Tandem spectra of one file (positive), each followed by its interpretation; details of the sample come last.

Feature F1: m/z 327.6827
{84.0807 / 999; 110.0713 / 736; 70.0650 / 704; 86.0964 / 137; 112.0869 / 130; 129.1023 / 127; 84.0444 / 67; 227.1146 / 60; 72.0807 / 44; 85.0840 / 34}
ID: Low-mass fragments fit 112.0869 C5H10N3+, 110.0713 C5H8N3+, 86.0964 C5H12N+, 84.0807 C5H10N+, 84.0444 C4H6NO+, 70.0650 C4H8N+. Often a marker: 110.0713 (histidine immonium), 84.0807 (lysine or pipecolate immonium), 70.0650 (proline immonium); isomers are possible. Observed at 1.3 min.

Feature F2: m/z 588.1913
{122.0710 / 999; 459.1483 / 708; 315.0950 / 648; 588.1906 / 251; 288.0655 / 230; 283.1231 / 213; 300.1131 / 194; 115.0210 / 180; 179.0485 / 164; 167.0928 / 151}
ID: C22H34N7O8S2+; most likely C22H33N7O8S2 as [M+H]+. No structure assigned. Confidence 0.87. Observed at 1.3 min.
Peak formulas, by exact mass: 115.0210 C5H7OS+ | 122.0710 C6H8N3+ | 167.0928 C7H11N4O+ | 459.1483 C17H27N6O5S2+ | 588.1906 C22H34N7O8S2+ (precursor)
Candidates for C22H33N7O8S2 [M+H]+, with the chance of each: CC(=C(CCO)SSCC(NC(=O)CCC(N)C(=O)O)C(=O)NCC(=O)O)N(C=O)Cc1cnc(C)nc1N (in silico) 0.15 | something else 0.85

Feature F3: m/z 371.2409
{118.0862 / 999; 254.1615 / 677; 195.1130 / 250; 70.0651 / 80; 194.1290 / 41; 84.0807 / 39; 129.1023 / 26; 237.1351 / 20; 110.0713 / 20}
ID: Low-mass fragments fit 118.0862 C5H12NO2+, 70.0651 C4H8N+. Observed at 1.3 min.

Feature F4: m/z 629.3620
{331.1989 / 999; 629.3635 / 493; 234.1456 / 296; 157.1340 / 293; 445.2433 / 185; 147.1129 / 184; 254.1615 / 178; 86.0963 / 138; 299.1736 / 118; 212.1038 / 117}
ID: Low-mass fragments fit 157.1340 C8H17N2O+, 147.1129 C6H15N2O2+, 86.0963 C5H12N+. Observed at 1.3 min.

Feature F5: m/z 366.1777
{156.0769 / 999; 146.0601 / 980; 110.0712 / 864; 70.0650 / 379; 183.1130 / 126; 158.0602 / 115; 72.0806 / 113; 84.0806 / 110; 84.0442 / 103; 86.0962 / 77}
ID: Ion formula probably C16H24N5O5+. Confidence 0.85. Observed at 1.3 min.
Peak formulas, by exact mass: 70.0650 C4H8N+ | 72.0806 C4H10N+ | 84.0442 C4H6NO+ | 84.0806 C5H10N+ | 86.0962 C5H12N+ | 110.0712 C5H8N3+ | 146.0601 C9H8NO+ | 156.0769 C6H10N3O2+ | 158.0602 C10H8NO+ | 183.1130 C9H15N2O2+

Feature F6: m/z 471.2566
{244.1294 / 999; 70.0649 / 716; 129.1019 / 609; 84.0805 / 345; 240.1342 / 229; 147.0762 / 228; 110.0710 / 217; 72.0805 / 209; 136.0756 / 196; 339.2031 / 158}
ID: Ion formula probably C20H35N6O7+. This ion alone may not settle the call. Confidence 0.63. Observed at 1.3 min.
Peak formulas, by exact mass: 70.0649 C4H8N+ | 72.0805 C4H10N+ | 84.0805 C5H10N+ | 110.0710 C5H8N3+ | 129.1019 C6H13N2O+ | 136.0756 C8H10NO+ | 147.0762 C5H11N2O3+ | 240.1342 C11H18N3O3+ | 244.1294 C10H18N3O4+ | 339.2031 C16H27N4O4+

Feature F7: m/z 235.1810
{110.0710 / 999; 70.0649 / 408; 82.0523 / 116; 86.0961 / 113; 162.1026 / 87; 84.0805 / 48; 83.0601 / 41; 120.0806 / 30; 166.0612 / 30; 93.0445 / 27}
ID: Low-mass fragments fit 162.1026 C9H12N3+, 86.0961 C5H12N+, 70.0649 C4H8N+. Often a marker: 70.0649 (proline immonium); isomers are possible. Observed at 1.4 min.

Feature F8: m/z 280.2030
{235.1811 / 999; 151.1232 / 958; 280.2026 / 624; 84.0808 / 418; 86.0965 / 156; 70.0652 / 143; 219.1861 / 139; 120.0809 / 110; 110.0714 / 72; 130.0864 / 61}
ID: Ion formula probably C15H26N3O2+. Confidence 0.61. Observed at 1.4 min.
Peak formulas, by exact mass: 70.0652 C4H8N+ | 84.0808 C5H10N+ | 86.0965 C5H12N+ | 110.0714 C5H8N3+ | 120.0809 C8H10N+ | 130.0864 C6H12NO2+ | 151.1232 C9H15N2+ | 219.1861 C14H23N2+ | 235.1811 C14H23N2O+ | 280.2026 C15H26N3O2+ (precursor)

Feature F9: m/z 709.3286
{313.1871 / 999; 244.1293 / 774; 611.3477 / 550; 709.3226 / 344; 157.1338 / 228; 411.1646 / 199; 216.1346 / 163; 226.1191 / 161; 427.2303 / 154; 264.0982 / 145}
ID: Ion formula probably C27H50N8O12P+. Confidence 0.56. Observed at 1.4 min.
Peak formulas, by exact mass: 157.1338 C8H17N2O+ | 216.1346 C9H18N3O3+ | 226.1191 C10H16N3O3+ | 244.1293 C10H18N3O4+ | 264.0982 C12H14N3O4+ | 709.3226 C27H50N8O12P+ (precursor)

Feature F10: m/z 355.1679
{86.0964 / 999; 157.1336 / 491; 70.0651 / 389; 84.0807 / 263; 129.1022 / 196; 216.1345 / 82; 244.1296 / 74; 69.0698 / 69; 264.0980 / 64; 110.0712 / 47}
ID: Low-mass fragments fit 157.1336 C8H17N2O+, 129.1022 C6H13N2O+, 86.0964 C5H12N+, 84.0807 C5H10N+, 70.0651 C4H8N+, 69.0698 C5H9+. Often a marker: 86.0964 (leucine or isoleucine immonium), 84.0807 (lysine or pipecolate immonium), 70.0651 (proline immonium); isomers are possible. Observed at 1.4 min.

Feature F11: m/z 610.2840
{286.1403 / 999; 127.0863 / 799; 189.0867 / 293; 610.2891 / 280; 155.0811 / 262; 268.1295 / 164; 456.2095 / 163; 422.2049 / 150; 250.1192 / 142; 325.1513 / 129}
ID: [M+H]+ of C26H39N7O10; a weak lead is NCC(=O)N1CCCC1C(=O)N1CC(O)CC1C(=O)NCC(=O)N1CCCC1C(=O)N1CC(O)CC1C(=O)NCC(=O)O or something close to it. Confidence 0.61. Observed at 1.4 min.
Peak formulas, by exact mass: 127.0863 C6H11N2O+ | 155.0811 C7H11N2O2+ | 189.0867 C7H13N2O4+ | 250.1192 C12H16N3O3+ | 268.1295 C12H18N3O4+ | 325.1513 C14H21N4O5+ | 456.2095 C19H30N5O8+ | 610.2891 C26H40N7O10+ (precursor)
Candidates for C26H39N7O10 [M+H]+, with the chance of each: NCC(=O)N1CCCC1C(=O)N1CC(O)CC1C(=O)NCC(=O)N1CCCC1C(=O)N1CC(O)CC1C(=O)NCC(=O)O 0.61 | something else 0.39

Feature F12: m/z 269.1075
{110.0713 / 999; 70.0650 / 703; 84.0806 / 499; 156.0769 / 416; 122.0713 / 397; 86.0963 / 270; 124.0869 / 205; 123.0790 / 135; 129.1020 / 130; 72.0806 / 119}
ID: Ion formula probably C11H17N4O2S+. This spectrum alone may not be enough to confirm it. Confidence 0.75. Observed at 1.4 min.
Peak formulas, by exact mass: 70.0650 C4H8N+ | 72.0806 C4H10N+ | 84.0806 C5H10N+ | 86.0963 C5H12N+ | 110.0713 C5H8N3+ | 122.0713 C6H8N3+ | 123.0790 C6H9N3+• | 124.0869 C6H10N3+ | 129.1020 C6H13N2O+ | 156.0769 C6H10N3O2+
Candidates for C11H16N4O2S [M+H]+, with the chance of each: CSCCC1NC(=O)C(Cc2cnc[nH]2)NC1=O (in silico) 0.12 | something else 0.88

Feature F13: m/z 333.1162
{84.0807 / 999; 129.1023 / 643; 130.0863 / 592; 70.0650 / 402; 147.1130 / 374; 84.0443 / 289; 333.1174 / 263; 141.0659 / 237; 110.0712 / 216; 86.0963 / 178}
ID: Low-mass fragments fit 147.1130 C6H15N2O2+, 141.0659 C6H9N2O2+, 130.0863 C6H12NO2+, 129.1023 C6H13N2O+, 110.0712 C5H8N3+, 86.0963 C5H12N+, 84.0807 C5H10N+, 84.0443 C4H6NO+, 70.0650 C4H8N+. Often a marker: 110.0712 (histidine immonium), 86.0963 (leucine or isoleucine immonium), 84.0807 (lysine or pipecolate immonium); isomers are possible. Candidate ion formulas, none certain: C10H17N6O7+ (score 0.46, explains 100%). Observed at 1.4 min.

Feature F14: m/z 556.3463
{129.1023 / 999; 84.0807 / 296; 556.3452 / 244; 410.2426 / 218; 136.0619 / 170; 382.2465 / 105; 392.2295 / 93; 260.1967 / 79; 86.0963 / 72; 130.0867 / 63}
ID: Low-mass fragments fit 136.0619 C5H6N5+, 130.0867 C6H12NO2+, 129.1023 C6H13N2O+, 86.0963 C5H12N+, 84.0807 C5H10N+. Often a marker: 136.0619 (protonated adenine), 84.0807 (lysine or pipecolate immonium); isomers are possible. Observed at 1.4 min.

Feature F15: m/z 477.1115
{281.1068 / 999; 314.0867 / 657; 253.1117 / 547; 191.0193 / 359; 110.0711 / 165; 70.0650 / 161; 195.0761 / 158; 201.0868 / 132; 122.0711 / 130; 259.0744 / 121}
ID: Low-mass fragments fit 122.0711 C6H8N3+, 110.0711 C5H8N3+, 70.0650 C4H8N+. Often a marker: 110.0711 (histidine immonium), 70.0650 (proline immonium); isomers are possible. Candidate ion formulas, none certain: C17H25N4O8S2+ (score 0.11, explains 94%). Observed at 1.4 min.

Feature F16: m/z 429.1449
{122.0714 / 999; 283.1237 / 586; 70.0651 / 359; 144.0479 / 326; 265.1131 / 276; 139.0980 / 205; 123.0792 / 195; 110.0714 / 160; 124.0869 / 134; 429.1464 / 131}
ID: Low-mass fragments fit 139.0980 C6H11N4+, 124.0869 C6H10N3+, 122.0714 C6H8N3+, 110.0714 C5H8N3+, 70.0651 C4H8N+. Often a marker: 110.0714 (histidine immonium), 70.0651 (proline immonium); isomers are possible. Candidate ion formulas, none certain: C17H25N4O7S+ (score 0.20, explains 97%). Observed at 1.4 min.

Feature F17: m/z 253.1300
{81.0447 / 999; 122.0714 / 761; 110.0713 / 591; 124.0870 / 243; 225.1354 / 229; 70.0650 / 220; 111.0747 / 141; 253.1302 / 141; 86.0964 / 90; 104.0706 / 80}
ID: Ion formula probably C11H17N4O3+. Confidence 0.53. Observed at 1.4 min.
Peak formulas, by exact mass: 70.0650 C4H8N+ | 81.0447 C4H5N2+ | 86.0964 C5H12N+ | 104.0706 C4H10NO2+ | 110.0713 C5H8N3+ | 122.0714 C6H8N3+ | 124.0870 C6H10N3+ | 225.1354 C10H17N4O2+ | 253.1302 C11H17N4O3+ (precursor)

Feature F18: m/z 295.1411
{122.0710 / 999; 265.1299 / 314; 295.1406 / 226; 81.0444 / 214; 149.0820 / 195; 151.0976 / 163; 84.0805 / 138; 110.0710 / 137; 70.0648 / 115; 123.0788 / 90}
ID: Mass differences fit CH2O to 265.1299, C6H10O4 to 149.0820. Low-mass fragments fit 151.0976 C7H11N4+, 149.0820 C7H9N4+, 122.0710 C6H8N3+, 110.0710 C5H8N3+, 84.0805 C5H10N+, 81.0444 C4H5N2+, 70.0648 C4H8N+. Candidate ion formulas, none certain: C13H19N4O4+ (score 0.28, explains 100%). Observed at 1.4 min.

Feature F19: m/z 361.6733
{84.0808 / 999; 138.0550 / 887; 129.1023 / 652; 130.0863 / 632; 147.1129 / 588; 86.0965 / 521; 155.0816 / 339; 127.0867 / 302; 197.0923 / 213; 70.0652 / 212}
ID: Low-mass fragments fit 155.0816 C7H11N2O2+, 147.1129 C6H15N2O2+, 138.0550 C7H8NO2+, 130.0863 C6H12NO2+, 129.1023 C6H13N2O+, 127.0867 C6H11N2O+, 86.0965 C5H12N+, 84.0808 C5H10N+, 70.0652 C4H8N+. Often a marker: 86.0965 (leucine or isoleucine immonium), 84.0808 (lysine or pipecolate immonium), 70.0652 (proline immonium); isomers are possible. Observed at 1.4 min.

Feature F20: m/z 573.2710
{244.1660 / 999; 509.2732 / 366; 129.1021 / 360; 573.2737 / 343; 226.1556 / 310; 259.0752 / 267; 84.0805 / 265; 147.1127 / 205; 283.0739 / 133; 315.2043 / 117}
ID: Low-mass fragments fit 147.1127 C6H15N2O2+, 129.1021 C6H13N2O+, 84.0805 C5H10N+. Often a marker: 84.0805 (lysine or pipecolate immonium); isomers are possible. Observed at 1.4 min.

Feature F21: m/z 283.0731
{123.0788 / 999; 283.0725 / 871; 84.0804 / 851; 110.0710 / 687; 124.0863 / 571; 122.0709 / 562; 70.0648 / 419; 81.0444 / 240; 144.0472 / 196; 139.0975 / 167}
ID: C10H16N2NaO4S+; most likely C10H16N2O4S as [M+Na]+. No structure assigned. This ion alone may not settle the call. Confidence 0.80. Observed at 1.5 min.
Peak formulas, by exact mass: 70.0648 C4H8N+ | 81.0444 C4H5N2+ | 84.0804 C5H10N+ | 123.0788 C6H12NaO+ | 144.0472 C6H10NOS+ | 283.0725 C10H16N2NaO4S+ (precursor)

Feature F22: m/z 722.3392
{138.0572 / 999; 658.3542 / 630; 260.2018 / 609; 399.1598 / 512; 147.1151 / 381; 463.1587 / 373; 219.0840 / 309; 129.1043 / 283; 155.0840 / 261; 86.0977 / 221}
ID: Not annotated. Observed at 1.5 min.

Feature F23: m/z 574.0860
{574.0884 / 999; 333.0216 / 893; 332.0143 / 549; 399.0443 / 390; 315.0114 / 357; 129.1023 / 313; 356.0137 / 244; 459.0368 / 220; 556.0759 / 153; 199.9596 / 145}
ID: Mass differences fit H2O to 556.0759. Low-mass fragments fit 129.1023 C6H13N2O+. Observed at 1.5 min.

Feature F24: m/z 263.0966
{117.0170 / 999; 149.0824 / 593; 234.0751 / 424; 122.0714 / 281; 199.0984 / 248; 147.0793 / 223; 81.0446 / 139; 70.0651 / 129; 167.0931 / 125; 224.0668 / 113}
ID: Ion formula probably C12H15N4OS+. This scan alone may not settle the call. Confidence 0.85. Observed at 1.5 min.
Peak formulas, by exact mass: 70.0651 C4H8N+ | 81.0446 C4H5N2+ | 122.0714 C6H8N3+ | 147.0793 C8H9N3+• | 149.0824 C7H9N4+ | 167.0931 C7H11N4O+ | 199.0984 C11H11N4+

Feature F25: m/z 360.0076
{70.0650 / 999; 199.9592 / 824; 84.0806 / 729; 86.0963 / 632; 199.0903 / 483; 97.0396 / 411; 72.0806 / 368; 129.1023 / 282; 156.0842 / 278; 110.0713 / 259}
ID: Low-mass fragments fit 129.1023 C6H13N2O+, 110.0713 C5H8N3+, 97.0396 C4H5N2O+, 86.0963 C5H12N+, 84.0806 C5H10N+, 72.0806 C4H10N+, 70.0650 C4H8N+. Often a marker: 110.0713 (histidine immonium), 86.0963 (leucine or isoleucine immonium), 84.0806 (lysine or pipecolate immonium); isomers are possible. Observed at 1.5 min.

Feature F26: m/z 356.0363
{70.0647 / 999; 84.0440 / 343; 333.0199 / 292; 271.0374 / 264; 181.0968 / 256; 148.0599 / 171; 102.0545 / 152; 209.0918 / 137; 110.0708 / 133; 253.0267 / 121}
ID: Low-mass fragments fit 110.0708 C5H8N3+, 102.0545 C4H8NO2+, 84.0440 C4H6NO+, 70.0647 C4H8N+. Often a marker: 84.0440 (glutamate or glutamine fragment), 70.0647 (proline immonium); isomers are possible. Observed at 1.5 min.

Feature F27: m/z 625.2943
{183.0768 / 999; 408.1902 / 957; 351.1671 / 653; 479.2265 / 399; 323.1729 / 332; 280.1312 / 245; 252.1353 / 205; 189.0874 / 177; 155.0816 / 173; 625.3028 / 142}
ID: Low-mass fragments fit 155.0816 C7H11N2O2+. Observed at 1.5 min.

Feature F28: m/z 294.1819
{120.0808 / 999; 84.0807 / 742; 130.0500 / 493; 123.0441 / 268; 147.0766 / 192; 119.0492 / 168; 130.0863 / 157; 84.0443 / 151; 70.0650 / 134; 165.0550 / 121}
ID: C15H24N3O3+; most likely C15H23N3O3 as [M+H]+. No structure assigned. Confidence 0.90. Observed at 1.5 min.
Peak formulas, by exact mass: 70.0650 C4H8N+ | 84.0443 C4H6NO+ | 84.0807 C5H10N+ | 119.0492 C8H7O+ | 120.0808 C8H10N+ | 123.0441 C7H7O2+ | 130.0500 C5H8NO3+ | 130.0863 C6H12NO2+ | 147.0766 C5H11N2O3+ | 165.0550 C9H9O3+
Candidates for C15H23N3O3 [M+H]+, with the chance of each: phenylalanyllysine, NCCCCC(NC(=O)C(N)Cc1ccccc1)C(=O)O 0.39 | Lysylphenylalanine, NCCCCC(N)C(=O)NC(Cc1ccccc1)C(=O)O 0.25 | NC(CCCCNC(=O)C(N)Cc1ccccc1)C(=O)O 0.03 | something else 0.33

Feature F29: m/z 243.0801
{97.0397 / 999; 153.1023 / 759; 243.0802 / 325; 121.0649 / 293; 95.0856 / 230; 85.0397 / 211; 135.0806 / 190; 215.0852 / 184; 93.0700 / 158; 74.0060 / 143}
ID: Mass differences fit CO to 215.0852. Candidate ion formulas, none certain: C10H15N2O3S+ (score 0.80, explains 100%). If right, neutral C10H14N2O3S, [M+H]+. Under C10H15N2O3S+: main product ions: 215.0852 C9H15N2O2S+, 153.1023 C8H13N2O+, 135.0806 C9H11O+, 121.0649 C8H9O+, 97.0397 C4H5N2O+, 95.0856 C7H11+, 93.0700 C7H9+, 85.0397 C3H5N2O+, 74.0060 C2H4NS+. Observed at 1.5 min.

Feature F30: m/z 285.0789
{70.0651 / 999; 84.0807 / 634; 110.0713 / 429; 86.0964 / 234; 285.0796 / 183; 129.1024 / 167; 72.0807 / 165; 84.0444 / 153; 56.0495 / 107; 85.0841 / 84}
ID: Low-mass fragments fit 84.0807 C5H10N+, 84.0444 C4H6NO+, 72.0807 C4H10N+, 70.0651 C4H8N+, 56.0495 C3H6N+. Often a marker: 84.0807 (lysine or pipecolate immonium), 84.0444 (glutamate or glutamine fragment), 70.0651 (proline immonium); isomers are possible. Observed at 1.6 min.

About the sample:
Organism: Escherichia coli
Acquired on: Orbitrap ID-X
Method: Orbitrap ID-X LC-MS/MS
Extract: XAD resin
Medium: M20
Project: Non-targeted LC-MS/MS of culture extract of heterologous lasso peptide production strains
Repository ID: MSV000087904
